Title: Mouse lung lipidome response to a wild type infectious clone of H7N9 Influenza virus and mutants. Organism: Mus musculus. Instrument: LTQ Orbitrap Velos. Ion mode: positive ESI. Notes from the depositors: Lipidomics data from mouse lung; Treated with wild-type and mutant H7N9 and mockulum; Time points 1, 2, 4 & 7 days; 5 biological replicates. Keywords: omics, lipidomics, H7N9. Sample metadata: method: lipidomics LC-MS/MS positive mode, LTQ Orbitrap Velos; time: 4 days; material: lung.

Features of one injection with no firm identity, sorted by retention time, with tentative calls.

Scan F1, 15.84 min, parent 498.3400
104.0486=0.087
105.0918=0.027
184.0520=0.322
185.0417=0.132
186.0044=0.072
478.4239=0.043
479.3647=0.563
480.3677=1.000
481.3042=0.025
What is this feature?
Tentative composition C27H48NO7+. This scan alone may not settle the call. Much of the strong signal is not assigned to this ion.

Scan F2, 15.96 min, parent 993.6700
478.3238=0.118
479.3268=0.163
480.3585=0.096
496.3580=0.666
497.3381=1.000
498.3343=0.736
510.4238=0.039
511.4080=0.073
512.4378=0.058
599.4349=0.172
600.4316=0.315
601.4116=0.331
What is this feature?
Tentative composition C48H101N2O14P2+. What was isolated is the M+2 isotope of that ion. (p = 0.76)

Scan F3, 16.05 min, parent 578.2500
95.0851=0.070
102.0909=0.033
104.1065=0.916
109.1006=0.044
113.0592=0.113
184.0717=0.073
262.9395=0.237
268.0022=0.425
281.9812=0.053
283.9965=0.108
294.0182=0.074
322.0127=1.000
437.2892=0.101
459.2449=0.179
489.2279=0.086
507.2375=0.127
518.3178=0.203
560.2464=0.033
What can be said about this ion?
Low-mass fragments fit 113.0592 C6H9O2+, 104.1065 C5H14NO+, 95.0851 C7H11+.

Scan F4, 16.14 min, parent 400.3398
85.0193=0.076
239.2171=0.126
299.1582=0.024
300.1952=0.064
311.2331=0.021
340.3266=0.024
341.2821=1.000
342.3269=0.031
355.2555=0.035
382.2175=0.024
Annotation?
Ion formula C23H46NO4+; adduct and structure open. This scan alone may not settle the call. Much of the strong signal is not assigned to this ion.

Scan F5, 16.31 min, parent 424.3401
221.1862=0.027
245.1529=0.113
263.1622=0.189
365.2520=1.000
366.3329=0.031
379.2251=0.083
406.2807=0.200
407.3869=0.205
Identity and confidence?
Tentative composition C25H46NO4+. Another ion of the same compound would help confirm this. Much of the strong signal is not assigned to this ion.

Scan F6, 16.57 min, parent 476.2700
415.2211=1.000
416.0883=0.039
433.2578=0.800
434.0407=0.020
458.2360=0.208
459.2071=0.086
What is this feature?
Tentatively the lipid LPE 16:0 (C21H44NO7P, [M+Na]+). This scan alone may not settle the call. (p = 0.57).
Assigned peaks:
- 415.2211 C19H37NaO6P+ (C2H7NO lost)

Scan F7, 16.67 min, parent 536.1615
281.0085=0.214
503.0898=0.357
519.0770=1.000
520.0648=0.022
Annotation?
Likely siloxane background ion. This scan alone may not settle the call. (p = 0.93)

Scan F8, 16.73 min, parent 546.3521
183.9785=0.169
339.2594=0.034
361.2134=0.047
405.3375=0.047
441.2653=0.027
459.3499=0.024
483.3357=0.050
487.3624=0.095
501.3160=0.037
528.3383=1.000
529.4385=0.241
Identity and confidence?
Ion formula C28H53NO7P+; adduct and structure open. This scan alone may not settle the call.
